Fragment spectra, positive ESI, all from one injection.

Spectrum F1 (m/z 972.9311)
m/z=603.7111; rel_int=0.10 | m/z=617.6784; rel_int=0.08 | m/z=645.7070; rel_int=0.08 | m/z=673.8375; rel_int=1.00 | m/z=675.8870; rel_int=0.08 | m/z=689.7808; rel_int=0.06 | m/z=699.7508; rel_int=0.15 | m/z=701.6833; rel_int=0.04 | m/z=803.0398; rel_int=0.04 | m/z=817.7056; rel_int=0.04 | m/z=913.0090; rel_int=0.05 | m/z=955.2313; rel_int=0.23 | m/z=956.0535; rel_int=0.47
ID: Tentative composition C63H122NO5+. Eluted at 4441 s.

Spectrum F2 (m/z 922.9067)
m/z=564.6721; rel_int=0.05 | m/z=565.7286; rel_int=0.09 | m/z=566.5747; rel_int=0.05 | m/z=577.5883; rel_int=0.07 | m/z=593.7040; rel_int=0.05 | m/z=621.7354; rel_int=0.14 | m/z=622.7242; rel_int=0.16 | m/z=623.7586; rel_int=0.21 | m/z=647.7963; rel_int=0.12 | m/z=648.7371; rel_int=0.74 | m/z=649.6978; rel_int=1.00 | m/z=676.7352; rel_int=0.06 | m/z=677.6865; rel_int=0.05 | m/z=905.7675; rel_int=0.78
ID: Tentative composition C59H118NO5+. What was isolated is the M+2 isotope of that ion. Eluted at 4442 s.

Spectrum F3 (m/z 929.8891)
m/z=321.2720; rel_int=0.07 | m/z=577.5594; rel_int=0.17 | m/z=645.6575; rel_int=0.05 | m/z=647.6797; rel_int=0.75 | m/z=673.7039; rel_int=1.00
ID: Tentative composition C61H117O5+. A better scan would help confirm this. Eluted at 4443 s.

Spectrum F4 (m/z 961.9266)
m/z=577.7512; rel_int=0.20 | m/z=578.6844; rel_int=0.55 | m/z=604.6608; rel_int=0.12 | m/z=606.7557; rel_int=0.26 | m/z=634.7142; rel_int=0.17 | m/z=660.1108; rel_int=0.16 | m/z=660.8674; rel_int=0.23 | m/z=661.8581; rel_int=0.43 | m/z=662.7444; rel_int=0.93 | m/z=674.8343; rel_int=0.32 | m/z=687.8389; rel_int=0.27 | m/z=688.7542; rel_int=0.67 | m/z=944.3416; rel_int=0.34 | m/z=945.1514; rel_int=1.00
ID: Tentative composition C61H121N2O5+. This ion alone may not settle the call. Eluted at 4448 s.

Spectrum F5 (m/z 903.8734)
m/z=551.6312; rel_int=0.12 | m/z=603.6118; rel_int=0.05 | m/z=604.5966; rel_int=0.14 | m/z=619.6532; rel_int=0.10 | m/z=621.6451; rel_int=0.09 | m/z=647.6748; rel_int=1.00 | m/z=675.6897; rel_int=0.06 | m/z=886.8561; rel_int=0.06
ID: Tentative composition C59H115O5+. This ion alone may not settle the call. Eluted at 4450 s.

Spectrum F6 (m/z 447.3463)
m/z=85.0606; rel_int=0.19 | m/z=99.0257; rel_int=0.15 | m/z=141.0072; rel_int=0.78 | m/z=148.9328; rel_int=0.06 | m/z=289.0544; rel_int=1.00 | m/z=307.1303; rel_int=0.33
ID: Tentative composition C28H47O4+. A better scan would help confirm this. Some main peaks are unassigned, so the spectrum may be mixed. Eluted at 4453 s.

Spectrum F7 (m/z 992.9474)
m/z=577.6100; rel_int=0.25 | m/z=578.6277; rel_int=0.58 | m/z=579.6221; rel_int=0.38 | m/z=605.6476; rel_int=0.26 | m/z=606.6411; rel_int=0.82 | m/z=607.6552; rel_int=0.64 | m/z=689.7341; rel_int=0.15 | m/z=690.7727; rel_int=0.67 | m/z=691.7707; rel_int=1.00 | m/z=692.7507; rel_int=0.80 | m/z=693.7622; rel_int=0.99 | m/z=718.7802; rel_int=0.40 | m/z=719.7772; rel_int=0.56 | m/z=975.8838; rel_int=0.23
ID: Tentative composition C63H124NO6+. What was isolated is the M+2 isotope of that ion. Eluted at 4455 s.

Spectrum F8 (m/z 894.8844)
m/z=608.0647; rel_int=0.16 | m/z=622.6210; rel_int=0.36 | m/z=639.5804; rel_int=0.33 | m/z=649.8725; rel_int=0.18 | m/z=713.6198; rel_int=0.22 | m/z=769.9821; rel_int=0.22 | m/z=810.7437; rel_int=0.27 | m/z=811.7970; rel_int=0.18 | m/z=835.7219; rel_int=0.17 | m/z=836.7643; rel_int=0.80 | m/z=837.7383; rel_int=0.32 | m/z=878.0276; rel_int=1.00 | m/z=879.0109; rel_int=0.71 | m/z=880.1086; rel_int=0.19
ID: Tentative composition C57H116NO5+. A better scan would help confirm this. Some main peaks are unassigned, so the spectrum may be mixed. Eluted at 4458 s.

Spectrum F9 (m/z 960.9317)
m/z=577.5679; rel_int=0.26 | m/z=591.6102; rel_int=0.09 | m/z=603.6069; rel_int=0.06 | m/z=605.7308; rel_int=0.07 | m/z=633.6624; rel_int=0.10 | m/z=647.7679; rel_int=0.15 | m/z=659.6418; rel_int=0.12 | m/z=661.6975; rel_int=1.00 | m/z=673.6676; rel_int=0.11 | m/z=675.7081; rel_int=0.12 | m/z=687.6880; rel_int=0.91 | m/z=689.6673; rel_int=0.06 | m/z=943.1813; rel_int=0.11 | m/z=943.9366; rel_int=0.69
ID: Tentative composition C62H122NO5+. A better scan would help confirm this. Eluted at 4460 s.

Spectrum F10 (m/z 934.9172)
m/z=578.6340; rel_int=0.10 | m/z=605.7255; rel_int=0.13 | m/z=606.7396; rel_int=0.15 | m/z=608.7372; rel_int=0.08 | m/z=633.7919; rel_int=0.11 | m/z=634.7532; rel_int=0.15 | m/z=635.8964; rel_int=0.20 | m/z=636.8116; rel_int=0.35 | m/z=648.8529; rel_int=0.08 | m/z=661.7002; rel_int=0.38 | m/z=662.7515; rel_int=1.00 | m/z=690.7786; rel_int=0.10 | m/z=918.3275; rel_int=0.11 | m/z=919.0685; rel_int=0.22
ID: Tentative composition C60H120NO5+. A better scan would help confirm this. Eluted at 4461 s.

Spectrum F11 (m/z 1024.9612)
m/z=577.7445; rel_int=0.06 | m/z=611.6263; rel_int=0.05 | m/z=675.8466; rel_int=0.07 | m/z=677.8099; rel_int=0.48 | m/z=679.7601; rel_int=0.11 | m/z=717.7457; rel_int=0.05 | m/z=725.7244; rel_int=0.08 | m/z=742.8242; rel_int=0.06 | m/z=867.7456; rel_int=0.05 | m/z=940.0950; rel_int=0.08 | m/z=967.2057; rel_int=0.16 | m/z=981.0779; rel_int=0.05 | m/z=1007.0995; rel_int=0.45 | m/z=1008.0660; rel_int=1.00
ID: Tentative composition C67H126NO5+. A better scan would help confirm this. Eluted at 4465 s.

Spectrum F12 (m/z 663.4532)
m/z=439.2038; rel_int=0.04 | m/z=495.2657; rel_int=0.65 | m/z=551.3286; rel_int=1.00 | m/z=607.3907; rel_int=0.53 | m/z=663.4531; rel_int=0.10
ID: Tentatively Tris(2,4-di-tert-butylphenyl)phosphate, CC(C)(C)c1ccc(OP(=O)(Oc2ccc(C(C)(C)C)cc2C(C)(C)C)Oc2ccc(C(C)(C)C)cc2C(C)(C)C)c(C(C)(C)C)c1 (C42H63O4P, [M+H]+). Eluted at 4466 s.
Fragment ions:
  439.2038 C26H32O4P+
  495.2657 C30H40O4P+
  551.3286 C34H48O4P+
  607.3907 C38H56O4P+
  663.4531 precursor
Ranked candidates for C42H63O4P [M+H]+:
  Tris(2,4-di-tert-butylphenyl)phosphate, CC(C)(C)c1ccc(OP(=O)(Oc2ccc(C(C)(C)C)cc2C(C)(C)C)Oc2ccc(C(C)(C)C)cc2C(C)(C)C)c(C(C)(C)C)c1, p=0.54
  tris(3,5-ditert-butylphenyl) phosphate, CC(C)(C)c1cc(OP(=O)(Oc2cc(C(C)(C)C)cc(C(C)(C)C)c2)Oc2cc(C(C)(C)C)cc(C(C)(C)C)c2)cc(C(C)(C)C)c1, p=0.04
  not listed, p=0.42

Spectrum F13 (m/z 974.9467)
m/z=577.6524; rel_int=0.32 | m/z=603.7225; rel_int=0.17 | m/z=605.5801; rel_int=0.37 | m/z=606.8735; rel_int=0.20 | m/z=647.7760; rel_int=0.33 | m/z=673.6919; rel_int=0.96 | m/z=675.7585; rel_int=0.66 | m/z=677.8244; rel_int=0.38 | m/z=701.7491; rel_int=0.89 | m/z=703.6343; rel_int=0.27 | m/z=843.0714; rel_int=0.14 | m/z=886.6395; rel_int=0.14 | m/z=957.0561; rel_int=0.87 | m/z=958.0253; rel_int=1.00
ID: Tentative composition C63H124NO5+. A better scan would help confirm this. Eluted at 4469 s.

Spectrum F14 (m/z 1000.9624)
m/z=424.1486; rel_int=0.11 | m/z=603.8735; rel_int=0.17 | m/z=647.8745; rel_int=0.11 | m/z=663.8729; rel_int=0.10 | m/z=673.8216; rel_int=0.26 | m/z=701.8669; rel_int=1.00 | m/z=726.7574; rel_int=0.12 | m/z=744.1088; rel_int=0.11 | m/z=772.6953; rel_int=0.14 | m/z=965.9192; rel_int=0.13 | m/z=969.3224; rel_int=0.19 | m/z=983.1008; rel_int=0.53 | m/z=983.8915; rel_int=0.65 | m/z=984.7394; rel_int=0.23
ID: Tentative composition C65H126NO5+. A better scan would help confirm this. Eluted at 4470 s.

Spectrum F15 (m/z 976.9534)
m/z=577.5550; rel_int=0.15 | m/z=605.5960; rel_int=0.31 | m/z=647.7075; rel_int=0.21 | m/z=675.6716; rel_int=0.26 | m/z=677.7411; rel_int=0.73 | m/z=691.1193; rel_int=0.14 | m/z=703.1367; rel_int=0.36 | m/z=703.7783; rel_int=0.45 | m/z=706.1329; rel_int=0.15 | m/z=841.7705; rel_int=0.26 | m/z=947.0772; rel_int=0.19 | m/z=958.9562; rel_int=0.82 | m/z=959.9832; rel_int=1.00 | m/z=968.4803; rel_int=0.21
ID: Tentative composition C63H124NO5+. What was isolated is the M+2 isotope of that ion. Eluted at 4471 s.

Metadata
Source: Homo sapiens
Acquired on: LTQ Orbitrap Velos
Treatment: MERS-CoV delta4b mutant infection
Material: Calu-3 2B4 cells
Method: lipidomics, positive mode
Time: 3 hours
Study: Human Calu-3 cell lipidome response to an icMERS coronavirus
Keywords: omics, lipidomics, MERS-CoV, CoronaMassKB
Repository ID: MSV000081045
